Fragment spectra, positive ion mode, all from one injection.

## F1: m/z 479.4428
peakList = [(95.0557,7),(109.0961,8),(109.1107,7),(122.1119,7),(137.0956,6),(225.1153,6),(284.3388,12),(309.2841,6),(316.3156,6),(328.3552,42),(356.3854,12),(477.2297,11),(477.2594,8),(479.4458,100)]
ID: Formula: undetermined. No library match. tR 560 s.

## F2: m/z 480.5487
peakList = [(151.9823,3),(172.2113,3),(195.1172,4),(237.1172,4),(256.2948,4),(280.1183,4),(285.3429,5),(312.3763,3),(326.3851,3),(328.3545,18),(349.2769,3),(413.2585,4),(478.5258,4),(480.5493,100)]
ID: Best ion formula, uncertain: C33H70N+. This scan alone may not settle the call. tR 610 s.

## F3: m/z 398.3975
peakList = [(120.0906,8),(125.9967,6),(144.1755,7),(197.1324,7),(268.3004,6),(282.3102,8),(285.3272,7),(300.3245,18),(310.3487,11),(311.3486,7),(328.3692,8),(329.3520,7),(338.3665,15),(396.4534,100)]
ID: Assigned ions: 310.3487 C21H44N+, 268.3004 C18H38N+, 144.1755 C9H22N+. Best ion formula, uncertain: C25H52NO2+. Much of the strong signal is not assigned to this ion. tR 605 s.

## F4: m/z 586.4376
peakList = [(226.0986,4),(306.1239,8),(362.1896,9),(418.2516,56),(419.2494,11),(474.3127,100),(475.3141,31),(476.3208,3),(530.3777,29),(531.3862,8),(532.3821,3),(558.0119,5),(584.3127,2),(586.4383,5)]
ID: Precursor loses C4H8 to 530.3777. Peaks explained: 530.3777 C32H53NO3P+, 474.3127 C28H45NO3P+, 418.2516 C24H37NO3P+. Ion C36H61NO3P+, likely [M+H]+ of C36H60NO3P; structure open. Likely class: Benzene and substituted derivatives. Confidence 0.81. tR 581 s.
Possible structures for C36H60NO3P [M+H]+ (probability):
CCCCN(CCCC)P(=O)(Oc1ccc(C(C)(C)C)cc1C(C)(C)C)Oc1ccc(C(C)(C)C)cc1C(C)(C)C (in silico): 11%
CC(C)(C)c1cc(C(C)(C)C)c(OP(N)(=O)Oc2c(C(C)(C)C)cc(C(C)(C)C)cc2C(C)(C)C)c(C(C)(C)C)c1 (in silico): 3%
none of these: 86%

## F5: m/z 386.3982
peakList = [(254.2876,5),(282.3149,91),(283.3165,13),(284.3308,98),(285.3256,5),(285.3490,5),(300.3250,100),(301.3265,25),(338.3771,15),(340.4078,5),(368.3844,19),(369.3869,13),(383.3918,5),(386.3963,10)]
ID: Best ion formula, uncertain: C24H52NO2+. This ion alone may not settle the call. tR 567 s.

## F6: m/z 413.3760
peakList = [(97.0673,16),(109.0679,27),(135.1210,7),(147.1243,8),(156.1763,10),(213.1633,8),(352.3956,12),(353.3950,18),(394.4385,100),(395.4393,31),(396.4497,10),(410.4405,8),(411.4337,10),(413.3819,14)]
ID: Best ion formula, uncertain: C29H49O+. Much of the strong signal is not assigned to this ion. tR 589 s.

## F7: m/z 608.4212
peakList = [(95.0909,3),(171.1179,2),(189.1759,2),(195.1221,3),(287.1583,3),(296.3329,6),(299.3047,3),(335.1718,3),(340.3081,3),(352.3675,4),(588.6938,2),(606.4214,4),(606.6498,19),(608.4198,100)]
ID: Best ion formula, uncertain: C36H60NNaO3P+. This ion alone may not settle the call. tR 582 s.

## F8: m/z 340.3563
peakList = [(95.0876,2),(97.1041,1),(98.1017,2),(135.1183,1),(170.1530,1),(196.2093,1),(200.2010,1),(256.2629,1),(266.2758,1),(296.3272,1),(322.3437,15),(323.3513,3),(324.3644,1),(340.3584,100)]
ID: Composition C22H46NO+; not identified further. This scan alone may not settle the call. tR 570 s.

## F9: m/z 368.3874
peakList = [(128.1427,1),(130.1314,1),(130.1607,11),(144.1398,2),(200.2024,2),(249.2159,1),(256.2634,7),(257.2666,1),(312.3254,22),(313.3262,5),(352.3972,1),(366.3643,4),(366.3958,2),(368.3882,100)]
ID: Peaks explained: 256.2634 C16H34NO+, 130.1607 C8H20N+. Ion C24H50NO+, likely [M+H]+ of C24H49NO; structure open. tR 553 s.

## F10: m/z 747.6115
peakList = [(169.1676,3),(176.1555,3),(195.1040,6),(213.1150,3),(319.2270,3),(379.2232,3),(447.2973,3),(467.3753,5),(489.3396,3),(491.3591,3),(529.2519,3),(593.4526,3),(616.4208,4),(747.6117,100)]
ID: Best ion formula, uncertain: C44H84NaO7+. This ion alone may not settle the call. tR 604 s.

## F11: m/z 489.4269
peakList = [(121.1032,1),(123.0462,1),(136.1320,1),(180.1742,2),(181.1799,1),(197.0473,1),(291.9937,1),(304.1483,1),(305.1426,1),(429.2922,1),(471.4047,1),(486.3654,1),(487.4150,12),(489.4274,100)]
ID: Best ion formula, uncertain: C30H58NaO3+. This ion alone may not settle the call. tR 562 s.

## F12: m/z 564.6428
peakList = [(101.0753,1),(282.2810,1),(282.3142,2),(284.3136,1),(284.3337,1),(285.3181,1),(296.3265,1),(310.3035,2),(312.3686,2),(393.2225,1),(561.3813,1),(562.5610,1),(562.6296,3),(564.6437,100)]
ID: Composition C39H82N+; not identified further. tR 604 s.

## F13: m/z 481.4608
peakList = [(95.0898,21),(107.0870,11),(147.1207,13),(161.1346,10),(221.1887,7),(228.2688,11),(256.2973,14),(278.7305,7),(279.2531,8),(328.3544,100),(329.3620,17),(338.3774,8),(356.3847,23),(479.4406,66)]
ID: Best ion formula, uncertain: C31H61O3+. This ion alone may not settle the call. tR 559 s.

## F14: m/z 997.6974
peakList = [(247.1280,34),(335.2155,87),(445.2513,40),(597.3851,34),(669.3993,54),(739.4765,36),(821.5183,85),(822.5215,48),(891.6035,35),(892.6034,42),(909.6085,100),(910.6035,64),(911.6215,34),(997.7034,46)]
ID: Best ion formula, uncertain: C61H99NaO7P+. This ion alone may not settle the call. Confidence 0.71. tR 549 s.

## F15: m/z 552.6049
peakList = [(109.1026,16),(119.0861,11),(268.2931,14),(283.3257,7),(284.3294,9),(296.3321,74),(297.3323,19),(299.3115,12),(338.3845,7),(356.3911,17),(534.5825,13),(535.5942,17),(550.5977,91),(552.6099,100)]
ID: Peaks explained: 356.3911 C23H50NO+, 296.3321 C20H42N+, 109.1026 C8H13+. Best ion formula, uncertain: C37H78NO+. tR 554 s.

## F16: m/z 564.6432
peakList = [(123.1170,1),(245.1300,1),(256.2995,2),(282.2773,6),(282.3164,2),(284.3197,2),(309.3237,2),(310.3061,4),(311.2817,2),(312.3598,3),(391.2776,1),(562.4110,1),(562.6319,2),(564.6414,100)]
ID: Fragments with one fitting formula: 123.1170 C9H15+. Formula: undetermined. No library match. tR 569 s.

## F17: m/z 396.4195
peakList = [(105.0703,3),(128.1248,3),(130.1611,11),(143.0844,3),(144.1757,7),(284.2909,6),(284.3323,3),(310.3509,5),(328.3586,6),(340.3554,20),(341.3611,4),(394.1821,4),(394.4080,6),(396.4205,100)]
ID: Precursor loses C5H8 to 328.3586. Assigned ions: 328.3586 C21H46NO+, 144.1757 C9H22N+. Best ion formula, uncertain: C26H54NO+. tR 586 s.

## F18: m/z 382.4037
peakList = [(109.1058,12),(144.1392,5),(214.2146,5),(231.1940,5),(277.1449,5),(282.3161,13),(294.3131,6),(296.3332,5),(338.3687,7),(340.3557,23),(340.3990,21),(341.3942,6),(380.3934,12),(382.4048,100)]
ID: Best ion formula, uncertain: C25H52NO+. This scan alone may not settle the call. tR 570 s.

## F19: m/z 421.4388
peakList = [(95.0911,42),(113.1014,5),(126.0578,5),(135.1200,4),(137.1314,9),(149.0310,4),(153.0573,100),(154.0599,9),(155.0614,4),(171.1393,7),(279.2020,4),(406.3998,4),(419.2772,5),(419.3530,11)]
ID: Best ion formula, uncertain: C29H57O+. This ion alone may not settle the call. Much of the strong signal is not assigned to this ion. tR 539 s.

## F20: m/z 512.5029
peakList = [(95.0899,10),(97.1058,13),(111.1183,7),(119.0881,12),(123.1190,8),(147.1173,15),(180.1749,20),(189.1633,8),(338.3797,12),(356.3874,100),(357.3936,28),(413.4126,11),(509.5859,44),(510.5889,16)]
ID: Composition C32H66NO3+; not identified further. This scan alone may not settle the call. tR 561 s.

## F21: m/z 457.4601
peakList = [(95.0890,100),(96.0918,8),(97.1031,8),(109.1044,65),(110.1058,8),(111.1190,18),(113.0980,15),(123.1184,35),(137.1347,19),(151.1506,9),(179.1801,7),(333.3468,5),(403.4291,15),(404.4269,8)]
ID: Fragments: 403.4291 C29H55+, 179.1801 C13H23+, 123.1184 C9H15+. Ion C29H61O3+, likely [M+H]+ of C29H60O3; structure open. Much of the strong signal is not assigned to this ion. tR 538 s.

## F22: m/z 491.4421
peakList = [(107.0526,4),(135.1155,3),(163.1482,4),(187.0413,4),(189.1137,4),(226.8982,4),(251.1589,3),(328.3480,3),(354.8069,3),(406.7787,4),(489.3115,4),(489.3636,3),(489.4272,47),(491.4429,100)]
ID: Best ion formula, uncertain: C30H60NaO3+. This scan alone may not settle the call. tR 575 s.

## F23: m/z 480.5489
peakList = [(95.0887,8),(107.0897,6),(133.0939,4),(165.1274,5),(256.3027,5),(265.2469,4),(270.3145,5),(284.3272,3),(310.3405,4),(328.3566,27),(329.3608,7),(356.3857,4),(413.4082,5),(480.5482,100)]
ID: Formula: undetermined. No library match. tR 558 s.

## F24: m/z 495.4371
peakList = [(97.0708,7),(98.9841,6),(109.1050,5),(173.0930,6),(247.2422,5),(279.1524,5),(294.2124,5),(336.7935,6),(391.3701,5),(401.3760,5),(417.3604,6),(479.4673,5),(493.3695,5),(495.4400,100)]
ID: Best ion formula, uncertain: C29H60NaO4+. This ion alone may not settle the call. tR 536 s.

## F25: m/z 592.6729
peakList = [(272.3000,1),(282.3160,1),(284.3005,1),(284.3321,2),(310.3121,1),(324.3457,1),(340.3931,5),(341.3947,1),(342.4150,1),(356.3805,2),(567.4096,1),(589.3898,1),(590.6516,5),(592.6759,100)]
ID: Composition C41H86N+; not identified further. This scan alone may not settle the call. tR 599 s.

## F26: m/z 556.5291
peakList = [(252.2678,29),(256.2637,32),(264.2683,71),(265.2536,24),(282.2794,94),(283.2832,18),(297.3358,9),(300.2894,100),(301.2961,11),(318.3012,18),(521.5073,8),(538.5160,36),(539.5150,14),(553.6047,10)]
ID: Fragment formulas: 300.2894 C18H38NO2+, 282.2794 C18H36NO+. Likely the lipid Cer 34:0;O3 (C34H69NO4, [M+H]+). Confidence 0.77. tR 570 s.

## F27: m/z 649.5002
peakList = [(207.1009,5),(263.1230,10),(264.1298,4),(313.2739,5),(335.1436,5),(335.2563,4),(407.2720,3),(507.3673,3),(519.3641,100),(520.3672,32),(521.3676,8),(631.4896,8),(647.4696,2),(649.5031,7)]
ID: Best ion formula, uncertain: C37H70NaO7+. This scan alone may not settle the call. tR 566 s.

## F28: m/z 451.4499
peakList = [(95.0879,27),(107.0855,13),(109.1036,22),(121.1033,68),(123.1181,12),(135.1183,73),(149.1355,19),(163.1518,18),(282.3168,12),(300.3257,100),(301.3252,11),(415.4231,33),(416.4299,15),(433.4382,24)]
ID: Best ion formula, uncertain: C30H59O2+. This scan alone may not settle the call. Much of the strong signal is not assigned to this ion. tR 577 s.

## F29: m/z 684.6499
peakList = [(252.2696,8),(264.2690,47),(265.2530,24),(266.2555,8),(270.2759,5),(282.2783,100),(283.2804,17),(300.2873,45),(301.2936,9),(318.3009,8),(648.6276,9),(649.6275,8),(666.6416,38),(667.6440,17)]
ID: Precursor loses H2O to 666.6416. Best ion formula, uncertain: C42H86NO5+. This scan alone may not settle the call. tR 551 s.

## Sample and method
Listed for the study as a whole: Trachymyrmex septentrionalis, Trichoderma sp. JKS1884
Instrument: maXis
Run details: time: day 0; extract: dichloromethane:methanol 2:1; material: fungus garden; treatment: Trichoderma sp. JKS1884
Project: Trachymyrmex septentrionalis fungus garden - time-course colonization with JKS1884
